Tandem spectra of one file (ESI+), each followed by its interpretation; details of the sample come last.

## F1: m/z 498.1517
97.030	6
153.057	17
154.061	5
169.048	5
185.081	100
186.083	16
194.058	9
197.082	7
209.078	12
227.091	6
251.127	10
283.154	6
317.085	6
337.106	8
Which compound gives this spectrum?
Ion formula probably C19H29N3NaO9S+. Another ion of the same compound would help confirm this. Confidence 0.86. RT 2.5 min.
Annotated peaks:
97.030 C5H5O2+
185.081 C9H13O4+
197.082 C10H13O4+

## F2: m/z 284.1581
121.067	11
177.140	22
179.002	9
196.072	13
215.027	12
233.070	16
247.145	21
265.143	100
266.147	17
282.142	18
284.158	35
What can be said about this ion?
Ion formula probably C15H23O5+. The selected precursor is its M+1 isotope peak. RT 2.8 min.

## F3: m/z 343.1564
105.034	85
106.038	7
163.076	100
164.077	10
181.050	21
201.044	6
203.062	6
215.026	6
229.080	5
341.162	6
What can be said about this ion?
[M+H]+ of C20H22O5; best candidate, uncertain: Di(propylene glycol) dibenzoate, CC(COCC(C)OC(=O)c1ccccc1)OC(=O)c1ccccc1. Likely class: Benzene and substituted derivatives. Confidence 0.60. RT 2.8 min.
Annotated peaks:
105.034 C7H5O+
163.076 C10H11O2+
181.050 C9H9O4+
Chance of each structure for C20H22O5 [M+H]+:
Di(propylene glycol) dibenzoate, CC(COCC(C)OC(=O)c1ccccc1)OC(=O)c1ccccc1: 0.60
2-(2-benzoyloxypropoxy)propyl benzoate, CC(COC(=O)c1ccccc1)OCC(C)OC(=O)c1ccccc1: 0.11
3-(3-benzoyloxypropoxy)propyl benzoate, O=C(OCCCOCCCOC(=O)c1ccccc1)c1ccccc1: 0.10
2-(1-benzoyloxypropan-2-yloxy)propyl benzoate, CC(COC(=O)c1ccccc1)OC(C)COC(=O)c1ccccc1: 0.09
something else: 0.10

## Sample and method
Organism or sample type: Homo sapiens
MS platform: maXis
Preparation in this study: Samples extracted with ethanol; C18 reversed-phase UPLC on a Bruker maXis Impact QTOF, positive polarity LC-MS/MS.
Method: C18 RP-UPLC maXis Impact positive mode
Clinical group: healthy late preterm infant
Material: skin swab
